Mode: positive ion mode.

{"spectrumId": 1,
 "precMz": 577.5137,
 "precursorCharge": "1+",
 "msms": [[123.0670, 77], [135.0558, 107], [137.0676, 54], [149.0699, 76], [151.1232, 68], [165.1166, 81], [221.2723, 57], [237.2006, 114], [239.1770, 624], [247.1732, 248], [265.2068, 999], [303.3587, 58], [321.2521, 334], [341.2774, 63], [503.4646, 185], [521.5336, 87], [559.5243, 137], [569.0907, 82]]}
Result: The ion is C37H69O4+. This scan alone may not settle the call. Eluted at 58.9 min.

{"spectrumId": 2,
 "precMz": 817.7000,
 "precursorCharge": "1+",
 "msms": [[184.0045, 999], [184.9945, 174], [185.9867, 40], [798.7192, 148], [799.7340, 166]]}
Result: Best ion formula, uncertain: C47H96N2O6P+. The selected precursor is its M+2 isotope peak. Eluted at 58.9 min.

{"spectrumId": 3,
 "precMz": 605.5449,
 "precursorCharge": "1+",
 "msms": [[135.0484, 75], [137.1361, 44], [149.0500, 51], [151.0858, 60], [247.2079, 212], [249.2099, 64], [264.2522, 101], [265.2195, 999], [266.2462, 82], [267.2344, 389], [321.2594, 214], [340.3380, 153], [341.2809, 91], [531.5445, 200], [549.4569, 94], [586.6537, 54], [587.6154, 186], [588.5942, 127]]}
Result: Losses from the precursor: C2H2O3 to 531.5445. Best ion formula, uncertain: C39H73O4+. Eluted at 59.0 min.

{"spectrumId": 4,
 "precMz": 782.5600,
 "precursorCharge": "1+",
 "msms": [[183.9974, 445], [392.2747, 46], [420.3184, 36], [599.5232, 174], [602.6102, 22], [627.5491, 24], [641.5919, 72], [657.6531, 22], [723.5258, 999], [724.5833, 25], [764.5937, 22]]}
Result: Best ion formula, uncertain: C42H82NNaO8P+. This scan alone may not settle the call. Confidence 0.59. Eluted at 59.1 min.

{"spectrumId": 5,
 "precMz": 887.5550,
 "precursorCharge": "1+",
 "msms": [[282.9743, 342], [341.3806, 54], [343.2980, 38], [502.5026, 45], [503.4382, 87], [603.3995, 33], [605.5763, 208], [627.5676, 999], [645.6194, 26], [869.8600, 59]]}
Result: C47H84O13P+; most likely C47H83O13P as [M+H]+. No structure assigned. This scan alone may not settle the call. Confidence 0.75. Eluted at 59.1 min.

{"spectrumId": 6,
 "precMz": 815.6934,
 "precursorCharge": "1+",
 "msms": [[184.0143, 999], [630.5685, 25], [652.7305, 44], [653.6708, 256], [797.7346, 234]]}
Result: Tentatively the lipid SM 42:1;O2 (C47H95N2O6P, [M+H]+). Confidence 0.62. Eluted at 59.2 min.

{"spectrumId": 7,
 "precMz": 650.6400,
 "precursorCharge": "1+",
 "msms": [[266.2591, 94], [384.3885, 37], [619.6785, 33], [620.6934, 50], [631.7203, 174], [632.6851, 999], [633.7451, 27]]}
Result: The ion is C42H84NO3+. This scan alone may not settle the call. Much of the strong signal is not assigned to this ion. Eluted at 59.3 min.

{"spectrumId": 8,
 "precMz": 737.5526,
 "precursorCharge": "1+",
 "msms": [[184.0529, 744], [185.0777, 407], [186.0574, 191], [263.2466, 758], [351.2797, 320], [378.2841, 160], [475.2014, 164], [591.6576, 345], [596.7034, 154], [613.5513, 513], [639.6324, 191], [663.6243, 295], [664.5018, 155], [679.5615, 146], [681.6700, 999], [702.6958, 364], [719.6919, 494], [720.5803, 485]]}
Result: Best ion formula, uncertain: C42H78N2O6P+. This scan alone may not settle the call. Eluted at 59.4 min.

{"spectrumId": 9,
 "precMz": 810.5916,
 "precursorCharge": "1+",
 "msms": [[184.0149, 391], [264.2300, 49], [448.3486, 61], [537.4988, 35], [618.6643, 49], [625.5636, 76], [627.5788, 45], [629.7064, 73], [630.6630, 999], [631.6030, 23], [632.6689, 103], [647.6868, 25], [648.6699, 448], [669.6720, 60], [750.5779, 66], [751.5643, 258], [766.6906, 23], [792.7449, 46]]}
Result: Best ion formula, uncertain: C46H85NO8P+. This scan alone may not settle the call. Much of the strong signal is not assigned to this ion. Eluted at 59.4 min.

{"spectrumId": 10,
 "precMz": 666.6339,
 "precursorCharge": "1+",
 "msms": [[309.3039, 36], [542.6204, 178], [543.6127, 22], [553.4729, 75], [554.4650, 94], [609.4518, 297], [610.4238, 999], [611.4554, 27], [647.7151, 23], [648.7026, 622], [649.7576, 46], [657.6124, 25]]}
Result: Best ion formula, uncertain: C42H84NO4+. Much of the strong signal is not assigned to this ion. Eluted at 59.5 min.

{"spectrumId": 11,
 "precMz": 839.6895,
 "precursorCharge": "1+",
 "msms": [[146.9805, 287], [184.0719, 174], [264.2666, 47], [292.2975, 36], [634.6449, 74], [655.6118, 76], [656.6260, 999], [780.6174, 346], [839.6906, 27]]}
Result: Losses from the precursor: C3H9N to 780.6174. C47H97N2NaO6P+; most likely C47H97N2O6P as [M+Na]+. No structure assigned. Likely class: Sphingolipids. Confidence 0.75. Eluted at 59.5 min.

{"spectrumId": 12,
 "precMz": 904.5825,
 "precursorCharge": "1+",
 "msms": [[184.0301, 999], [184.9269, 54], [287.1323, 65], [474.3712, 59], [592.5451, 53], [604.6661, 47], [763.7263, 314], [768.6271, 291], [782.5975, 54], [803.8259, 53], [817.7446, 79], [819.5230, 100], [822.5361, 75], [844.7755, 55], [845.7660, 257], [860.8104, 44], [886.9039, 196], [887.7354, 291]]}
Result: Best ion formula, uncertain: C47H87NO13P+. Confidence 0.56. Eluted at 59.6 min.

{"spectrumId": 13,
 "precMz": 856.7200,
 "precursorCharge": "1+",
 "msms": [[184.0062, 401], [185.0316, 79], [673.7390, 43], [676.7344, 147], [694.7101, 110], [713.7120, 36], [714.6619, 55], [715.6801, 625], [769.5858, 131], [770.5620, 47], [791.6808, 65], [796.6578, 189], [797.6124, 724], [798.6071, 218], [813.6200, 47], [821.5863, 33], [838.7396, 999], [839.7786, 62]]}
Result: Best ion formula, uncertain: C50H98NO9+. This scan alone may not settle the call. Much of the strong signal is not assigned to this ion. Eluted at 59.8 min.

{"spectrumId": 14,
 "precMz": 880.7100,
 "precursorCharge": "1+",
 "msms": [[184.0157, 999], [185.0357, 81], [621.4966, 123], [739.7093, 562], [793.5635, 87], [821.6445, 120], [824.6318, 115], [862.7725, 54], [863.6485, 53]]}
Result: Best ion formula, uncertain: C52H99NO7P+. This scan alone may not settle the call. Eluted at 59.8 min.

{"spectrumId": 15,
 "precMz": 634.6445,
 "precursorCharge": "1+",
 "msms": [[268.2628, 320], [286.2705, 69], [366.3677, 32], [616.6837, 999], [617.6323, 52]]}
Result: The ion is C42H84NO2+. This scan alone may not settle the call. Much of the strong signal is not assigned to this ion. Eluted at 59.9 min.

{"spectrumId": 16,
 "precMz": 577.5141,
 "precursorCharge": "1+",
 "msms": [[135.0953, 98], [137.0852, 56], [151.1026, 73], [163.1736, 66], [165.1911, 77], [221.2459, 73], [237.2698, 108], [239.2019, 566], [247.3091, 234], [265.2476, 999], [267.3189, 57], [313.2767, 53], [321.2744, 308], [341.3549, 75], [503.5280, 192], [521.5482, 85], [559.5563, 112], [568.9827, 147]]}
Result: Best ion formula, uncertain: C37H69O4+. This scan alone may not settle the call. Eluted at 59.9 min.

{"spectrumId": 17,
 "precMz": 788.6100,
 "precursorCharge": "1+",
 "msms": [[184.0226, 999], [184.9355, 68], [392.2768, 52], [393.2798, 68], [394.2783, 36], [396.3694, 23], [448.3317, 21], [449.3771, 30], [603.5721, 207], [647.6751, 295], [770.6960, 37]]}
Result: Best ion formula, uncertain: C44H87NO8P+. Likely class: Glycerophospholipids. This scan alone may not settle the call. Confidence 0.70. Eluted at 60.0 min.

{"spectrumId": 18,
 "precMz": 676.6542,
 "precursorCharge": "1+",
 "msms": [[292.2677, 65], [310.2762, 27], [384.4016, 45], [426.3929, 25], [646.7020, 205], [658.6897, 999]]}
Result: The ion is C44H86NO3+. This scan alone may not settle the call. Much of the strong signal is not assigned to this ion. Eluted at 60.1 min.

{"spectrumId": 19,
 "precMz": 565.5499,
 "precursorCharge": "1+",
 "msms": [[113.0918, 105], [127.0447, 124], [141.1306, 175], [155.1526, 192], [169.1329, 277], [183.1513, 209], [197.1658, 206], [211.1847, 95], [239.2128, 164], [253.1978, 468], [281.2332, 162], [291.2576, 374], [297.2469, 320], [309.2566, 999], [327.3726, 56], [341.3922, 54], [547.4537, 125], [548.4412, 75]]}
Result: Best ion formula, uncertain: C37H73O3+. Another ion of the same compound would help confirm this. Much of the strong signal is not assigned to this ion. Eluted at 60.2 min.

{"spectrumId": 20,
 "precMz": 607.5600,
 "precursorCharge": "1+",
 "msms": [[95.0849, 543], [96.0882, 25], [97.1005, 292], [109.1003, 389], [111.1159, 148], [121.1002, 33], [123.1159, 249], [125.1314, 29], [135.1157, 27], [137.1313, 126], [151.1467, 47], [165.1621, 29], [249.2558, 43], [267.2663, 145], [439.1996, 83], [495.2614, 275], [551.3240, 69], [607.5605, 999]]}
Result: C39H75O4+; most likely C39H76O5 as [M+H-H2O]+. No structure assigned. Likely class: Glycerolipids. Confidence 0.75. Eluted at 60.2 min.

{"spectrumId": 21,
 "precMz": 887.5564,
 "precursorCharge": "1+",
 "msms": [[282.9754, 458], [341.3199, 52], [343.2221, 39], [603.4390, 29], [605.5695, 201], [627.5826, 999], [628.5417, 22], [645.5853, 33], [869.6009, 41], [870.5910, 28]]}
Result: Tentatively the lipid PI 38:4 (C47H83O13P, [M+H]+). This scan alone may not settle the call. Confidence 0.66. Eluted at 60.5 min.

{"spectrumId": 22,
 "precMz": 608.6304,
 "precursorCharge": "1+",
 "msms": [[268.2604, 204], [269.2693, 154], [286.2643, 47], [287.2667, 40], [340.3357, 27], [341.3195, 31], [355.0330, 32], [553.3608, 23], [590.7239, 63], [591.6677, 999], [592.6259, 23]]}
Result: The ion is C40H82NO2+. This scan alone may not settle the call. Much of the strong signal is not assigned to this ion. Eluted at 60.5 min.

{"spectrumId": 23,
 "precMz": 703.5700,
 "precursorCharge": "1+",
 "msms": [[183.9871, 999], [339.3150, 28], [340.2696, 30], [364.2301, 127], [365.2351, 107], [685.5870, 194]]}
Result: Ranked ion formulas (unconfirmed): C39H80N2O6P+ (score 0.29, explains 83%). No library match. Eluted at 60.7 min.

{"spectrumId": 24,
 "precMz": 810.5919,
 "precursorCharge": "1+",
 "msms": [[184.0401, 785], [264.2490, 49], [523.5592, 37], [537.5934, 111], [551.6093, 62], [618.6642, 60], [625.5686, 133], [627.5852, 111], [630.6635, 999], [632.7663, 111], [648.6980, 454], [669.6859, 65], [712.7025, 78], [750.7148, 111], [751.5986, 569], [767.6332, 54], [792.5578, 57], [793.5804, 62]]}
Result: Best ion formula, uncertain: C46H85NO8P+. This scan alone may not settle the call. Eluted at 60.8 min.

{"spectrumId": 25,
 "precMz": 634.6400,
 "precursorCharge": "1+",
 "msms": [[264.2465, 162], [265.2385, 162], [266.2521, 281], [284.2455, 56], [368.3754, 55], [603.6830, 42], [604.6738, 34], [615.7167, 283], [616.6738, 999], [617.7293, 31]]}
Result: Reads as inorganic or metal-containing ion. This scan alone may not settle the call. Confidence 0.78. Eluted at 60.9 min.

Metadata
Organism: Homo sapiens
Acquired on: LTQ Orbitrap Velos
Preparation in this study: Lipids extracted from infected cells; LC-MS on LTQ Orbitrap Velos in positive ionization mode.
Sample metadata: time: 24 h post-infection; material: cells; treatment: mock infection; method: lipidomics, positive ionization, LTQ Orbitrap Velos; dose: MOI 5; strain: 2B4
Project: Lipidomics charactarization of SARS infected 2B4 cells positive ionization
